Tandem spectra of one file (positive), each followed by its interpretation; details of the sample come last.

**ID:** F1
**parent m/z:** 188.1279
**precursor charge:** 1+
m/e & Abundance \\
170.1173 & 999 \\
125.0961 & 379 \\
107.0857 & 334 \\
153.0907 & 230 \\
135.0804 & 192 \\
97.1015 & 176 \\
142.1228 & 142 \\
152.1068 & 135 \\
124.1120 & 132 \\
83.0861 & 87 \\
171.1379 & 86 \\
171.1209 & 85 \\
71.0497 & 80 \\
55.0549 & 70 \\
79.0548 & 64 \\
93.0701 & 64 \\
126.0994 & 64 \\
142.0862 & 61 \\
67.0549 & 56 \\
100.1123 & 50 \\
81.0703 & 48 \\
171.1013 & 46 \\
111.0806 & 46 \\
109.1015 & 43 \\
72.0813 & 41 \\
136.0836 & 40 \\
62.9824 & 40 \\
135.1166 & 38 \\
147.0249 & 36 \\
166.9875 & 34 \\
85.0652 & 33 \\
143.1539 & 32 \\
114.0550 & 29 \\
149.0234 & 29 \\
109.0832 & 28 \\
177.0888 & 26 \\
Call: [M+H]+ of C9H17NO3; best candidate, uncertain: 9-amino-9-oxononanoic acid, NC(=O)CCCCCCCC(=O)O. (p = 0.51). Retention 2.5 min.
Peak assignments: 55.0549 C4H7+; 67.0549 C5H7+; 71.0497 C4H7O+; 72.0813 C4H10N+; 79.0548 C6H7+; 81.0703 C6H9+; 83.0861 C6H11+; 93.0701 C7H9+; 97.1015 C7H13+; 100.1123 C6H14N+; 107.0857 C8H11+; 109.1015 C8H13+; 111.0806 C7H11O+; 124.1120 C8H14N+; 125.0961 C8H13O+; 135.0804 C9H11O+; 142.0862 C7H12NO2+; 142.1228 C8H16NO+; 152.1068 C9H14NO+; 153.0907 C9H13O2+; 170.1173 C9H16NO2+; 171.1013 C9H15O3+
Possible structures for C9H17NO3 [M+H]+ (probability): 9-amino-9-oxononanoic acid, NC(=O)CCCCCCCC(=O)O: 51%; 8-amino-7-oxononanoic acid, CC(N)C(=O)CCCCCC(=O)O: 7%; 8-amino-2-methyl-8-oxooctanoic acid, CC(CCCCCC(N)=O)C(=O)O: 5%; not listed: 37%

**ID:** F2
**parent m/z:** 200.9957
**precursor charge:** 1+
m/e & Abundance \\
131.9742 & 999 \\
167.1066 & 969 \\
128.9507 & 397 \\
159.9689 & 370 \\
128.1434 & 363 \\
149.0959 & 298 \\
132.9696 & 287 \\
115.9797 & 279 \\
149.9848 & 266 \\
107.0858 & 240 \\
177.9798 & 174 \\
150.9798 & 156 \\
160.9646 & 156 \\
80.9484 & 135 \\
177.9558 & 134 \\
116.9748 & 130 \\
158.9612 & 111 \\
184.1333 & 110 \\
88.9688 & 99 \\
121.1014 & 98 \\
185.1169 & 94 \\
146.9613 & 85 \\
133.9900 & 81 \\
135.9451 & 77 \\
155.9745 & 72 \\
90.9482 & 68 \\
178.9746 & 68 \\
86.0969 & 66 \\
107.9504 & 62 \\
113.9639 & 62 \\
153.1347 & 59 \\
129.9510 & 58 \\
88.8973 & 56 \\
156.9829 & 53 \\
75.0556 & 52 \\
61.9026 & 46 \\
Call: Likely inorganic or metal-containing ion. (p = 0.80). Retention 2.7 min.

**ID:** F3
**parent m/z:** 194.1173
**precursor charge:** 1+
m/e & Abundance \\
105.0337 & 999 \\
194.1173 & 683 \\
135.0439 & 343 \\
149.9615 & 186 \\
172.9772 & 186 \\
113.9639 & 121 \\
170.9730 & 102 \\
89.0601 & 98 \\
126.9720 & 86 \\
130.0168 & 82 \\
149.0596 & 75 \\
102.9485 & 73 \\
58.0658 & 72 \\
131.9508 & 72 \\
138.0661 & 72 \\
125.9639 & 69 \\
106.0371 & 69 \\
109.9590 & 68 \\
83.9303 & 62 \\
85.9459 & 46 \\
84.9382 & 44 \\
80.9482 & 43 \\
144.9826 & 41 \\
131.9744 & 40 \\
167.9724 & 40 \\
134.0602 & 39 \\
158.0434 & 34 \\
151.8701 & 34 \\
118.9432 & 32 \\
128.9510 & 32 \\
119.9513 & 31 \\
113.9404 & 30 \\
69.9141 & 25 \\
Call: Best ion formula, uncertain: C11H16NO2+. A better scan would help confirm this. (p = 0.83). Retention 2.5 min.
Peak assignments: 58.0658 C3H8N+; 105.0337 C7H5O+; 135.0439 C8H7O2+; 149.0596 C9H9O2+; 194.1173 C11H16NO2+ precursor

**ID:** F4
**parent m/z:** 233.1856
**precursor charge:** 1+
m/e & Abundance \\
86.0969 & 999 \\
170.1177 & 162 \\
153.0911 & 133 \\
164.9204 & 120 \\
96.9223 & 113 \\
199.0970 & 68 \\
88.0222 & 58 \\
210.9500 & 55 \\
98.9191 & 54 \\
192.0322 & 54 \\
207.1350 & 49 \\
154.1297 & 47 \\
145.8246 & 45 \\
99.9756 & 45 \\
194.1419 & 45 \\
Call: Best ion formula, uncertain: C11H25N2O3+. Likely class: Carboxylic acids and derivatives. (p = 0.73). Retention 2.5 min.
Peak assignments: 86.0969 C5H12N+; 170.1177 C9H16NO2+

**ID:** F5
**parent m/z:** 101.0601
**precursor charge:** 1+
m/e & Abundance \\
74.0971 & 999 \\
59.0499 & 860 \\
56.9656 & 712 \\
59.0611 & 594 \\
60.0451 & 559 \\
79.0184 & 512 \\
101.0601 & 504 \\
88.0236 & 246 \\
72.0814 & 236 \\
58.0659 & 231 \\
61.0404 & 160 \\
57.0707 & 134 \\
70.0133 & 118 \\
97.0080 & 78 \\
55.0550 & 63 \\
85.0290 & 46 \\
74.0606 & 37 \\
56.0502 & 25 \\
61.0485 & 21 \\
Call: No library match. No formula scored well. Mass differences fit C2H2O to 59.0499, CO2 to 57.0707. Retention 2.7 min.

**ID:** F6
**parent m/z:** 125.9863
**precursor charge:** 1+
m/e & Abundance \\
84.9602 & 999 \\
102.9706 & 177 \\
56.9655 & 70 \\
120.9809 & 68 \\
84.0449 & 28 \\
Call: Reads as calcium adduct ion (CaC3H4NO2+). (p = 0.65). Retention 2.6 min.

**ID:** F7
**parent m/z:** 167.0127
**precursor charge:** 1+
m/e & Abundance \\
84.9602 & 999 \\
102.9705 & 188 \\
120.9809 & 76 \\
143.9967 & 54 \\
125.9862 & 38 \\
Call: Likely inorganic or metal-containing ion. (p = 0.80). Retention 2.6 min.

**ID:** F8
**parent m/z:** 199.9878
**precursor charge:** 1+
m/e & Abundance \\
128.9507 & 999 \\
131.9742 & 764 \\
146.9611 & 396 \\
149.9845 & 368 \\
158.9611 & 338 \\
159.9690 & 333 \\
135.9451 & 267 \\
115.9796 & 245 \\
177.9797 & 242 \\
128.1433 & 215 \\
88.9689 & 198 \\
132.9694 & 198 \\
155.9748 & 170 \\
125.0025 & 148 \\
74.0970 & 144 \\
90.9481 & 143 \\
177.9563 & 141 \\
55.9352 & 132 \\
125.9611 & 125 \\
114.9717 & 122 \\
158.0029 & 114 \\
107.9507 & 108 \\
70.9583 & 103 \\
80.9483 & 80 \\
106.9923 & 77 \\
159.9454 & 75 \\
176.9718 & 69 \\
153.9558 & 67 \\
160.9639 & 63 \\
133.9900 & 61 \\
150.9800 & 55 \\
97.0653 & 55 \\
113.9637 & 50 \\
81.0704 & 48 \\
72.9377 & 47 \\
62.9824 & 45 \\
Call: Likely inorganic or metal-containing ion. (p = 0.80). Retention 2.5 min.

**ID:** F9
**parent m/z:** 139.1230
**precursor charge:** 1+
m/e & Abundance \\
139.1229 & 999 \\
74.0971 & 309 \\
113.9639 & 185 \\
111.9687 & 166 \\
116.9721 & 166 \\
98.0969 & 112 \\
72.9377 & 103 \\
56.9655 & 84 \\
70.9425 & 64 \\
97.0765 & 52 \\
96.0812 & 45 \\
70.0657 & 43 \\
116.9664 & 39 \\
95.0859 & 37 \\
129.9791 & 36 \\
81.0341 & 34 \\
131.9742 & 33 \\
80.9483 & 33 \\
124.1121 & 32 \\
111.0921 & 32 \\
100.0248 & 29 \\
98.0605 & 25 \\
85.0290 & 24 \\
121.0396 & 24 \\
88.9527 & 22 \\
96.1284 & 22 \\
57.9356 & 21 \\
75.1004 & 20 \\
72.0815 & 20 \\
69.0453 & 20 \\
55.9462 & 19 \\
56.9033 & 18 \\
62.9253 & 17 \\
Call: Best ion formula, uncertain: C8H15N2+. This spectrum alone may not be enough to confirm it. Retention 2.7 min.

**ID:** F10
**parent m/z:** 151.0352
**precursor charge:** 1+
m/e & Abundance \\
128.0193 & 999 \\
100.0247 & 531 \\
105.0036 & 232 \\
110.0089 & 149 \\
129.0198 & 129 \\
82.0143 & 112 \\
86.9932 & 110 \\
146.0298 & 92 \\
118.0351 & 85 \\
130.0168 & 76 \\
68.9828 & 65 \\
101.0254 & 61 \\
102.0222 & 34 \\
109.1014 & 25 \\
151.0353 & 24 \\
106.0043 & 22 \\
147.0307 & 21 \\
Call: Reads as magnesium adduct ion (MgC5H7N2O2+). (p = 0.79). Retention 2.7 min.

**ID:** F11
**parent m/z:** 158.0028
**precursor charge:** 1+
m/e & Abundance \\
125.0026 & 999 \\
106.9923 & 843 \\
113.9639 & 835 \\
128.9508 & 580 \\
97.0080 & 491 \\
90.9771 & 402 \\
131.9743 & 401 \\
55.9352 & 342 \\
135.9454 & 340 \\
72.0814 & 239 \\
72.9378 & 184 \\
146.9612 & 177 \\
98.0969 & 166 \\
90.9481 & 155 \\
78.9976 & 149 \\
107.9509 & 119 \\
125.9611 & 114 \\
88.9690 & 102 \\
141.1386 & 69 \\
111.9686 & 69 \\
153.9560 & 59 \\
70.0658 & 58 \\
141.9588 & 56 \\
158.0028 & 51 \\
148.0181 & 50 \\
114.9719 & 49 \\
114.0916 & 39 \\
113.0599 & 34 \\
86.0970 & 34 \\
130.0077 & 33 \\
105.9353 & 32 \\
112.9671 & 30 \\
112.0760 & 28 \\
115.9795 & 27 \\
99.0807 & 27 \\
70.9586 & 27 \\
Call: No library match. No formula scored well. Retention 2.7 min.

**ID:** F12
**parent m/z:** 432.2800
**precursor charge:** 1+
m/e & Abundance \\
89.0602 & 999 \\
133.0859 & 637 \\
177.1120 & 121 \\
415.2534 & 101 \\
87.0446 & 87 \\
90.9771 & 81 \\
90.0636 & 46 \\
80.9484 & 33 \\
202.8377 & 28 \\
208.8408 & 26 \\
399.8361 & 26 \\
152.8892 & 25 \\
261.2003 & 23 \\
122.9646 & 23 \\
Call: [M+NH4]+ of C18H38O10, probably Nonaethylene glycol, OCCOCCOCCOCCOCCOCCOCCOCCOCCO. (p = 0.86). Retention 2.5 min.
Peak assignments: 87.0446 C4H7O2+; 89.0602 C4H9O2+ from *CCOCCO; 133.0859 C6H13O3+ from *CCOCCOCCO; 177.1120 C8H17O4+ from *CCOCCOCCOCCO; 415.2534 C18H39O10+
Possible structures for C18H38O10 [M+NH4]+ (probability): Nonaethylene glycol, OCCOCCOCCOCCOCCOCCOCCOCCOCCO: 86%; not listed: 14%

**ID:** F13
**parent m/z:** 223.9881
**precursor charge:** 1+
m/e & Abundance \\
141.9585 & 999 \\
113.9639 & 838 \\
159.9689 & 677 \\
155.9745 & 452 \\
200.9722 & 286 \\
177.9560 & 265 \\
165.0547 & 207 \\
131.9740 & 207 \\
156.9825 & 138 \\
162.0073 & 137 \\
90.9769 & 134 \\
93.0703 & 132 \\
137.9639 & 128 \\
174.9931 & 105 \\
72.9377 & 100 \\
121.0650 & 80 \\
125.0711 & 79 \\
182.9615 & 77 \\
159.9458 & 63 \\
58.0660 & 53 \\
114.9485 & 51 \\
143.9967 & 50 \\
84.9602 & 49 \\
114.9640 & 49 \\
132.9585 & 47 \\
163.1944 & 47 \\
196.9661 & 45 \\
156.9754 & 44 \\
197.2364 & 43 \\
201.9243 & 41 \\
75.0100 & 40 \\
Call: Likely inorganic or metal-containing ion. (p = 0.80). Retention 2.5 min.

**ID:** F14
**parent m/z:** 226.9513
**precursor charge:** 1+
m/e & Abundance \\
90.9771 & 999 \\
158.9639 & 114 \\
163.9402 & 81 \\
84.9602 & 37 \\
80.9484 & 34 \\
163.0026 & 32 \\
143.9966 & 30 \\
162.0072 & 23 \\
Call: Likely inorganic or metal-containing ion. (p = 0.80). Retention 2.6 min.

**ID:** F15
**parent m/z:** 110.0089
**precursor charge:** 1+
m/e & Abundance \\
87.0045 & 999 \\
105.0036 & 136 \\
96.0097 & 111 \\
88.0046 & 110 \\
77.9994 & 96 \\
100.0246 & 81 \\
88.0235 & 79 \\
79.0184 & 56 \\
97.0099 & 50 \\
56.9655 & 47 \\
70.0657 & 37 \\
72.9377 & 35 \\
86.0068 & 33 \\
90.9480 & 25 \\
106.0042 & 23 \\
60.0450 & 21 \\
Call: Reads as magnesium adduct ion (MgC3H4NO2+). (p = 0.94). Retention 2.6 min.

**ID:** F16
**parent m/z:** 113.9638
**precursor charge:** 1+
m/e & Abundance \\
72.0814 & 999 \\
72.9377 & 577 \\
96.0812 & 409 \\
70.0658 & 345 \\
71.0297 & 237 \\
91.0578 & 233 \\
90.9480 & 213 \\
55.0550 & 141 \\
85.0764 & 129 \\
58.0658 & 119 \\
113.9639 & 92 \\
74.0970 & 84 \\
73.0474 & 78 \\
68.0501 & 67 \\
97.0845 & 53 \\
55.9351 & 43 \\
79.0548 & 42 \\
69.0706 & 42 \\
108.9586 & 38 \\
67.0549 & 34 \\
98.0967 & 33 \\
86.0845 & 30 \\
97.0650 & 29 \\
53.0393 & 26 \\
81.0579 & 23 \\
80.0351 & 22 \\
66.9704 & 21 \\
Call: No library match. No formula scored well. Retention 2.5 min.

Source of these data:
Organism: Homo sapiens
Instrument: Q Exactive
Study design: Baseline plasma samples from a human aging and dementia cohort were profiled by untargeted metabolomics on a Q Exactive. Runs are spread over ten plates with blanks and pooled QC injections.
This injection: material: blood plasma
Project: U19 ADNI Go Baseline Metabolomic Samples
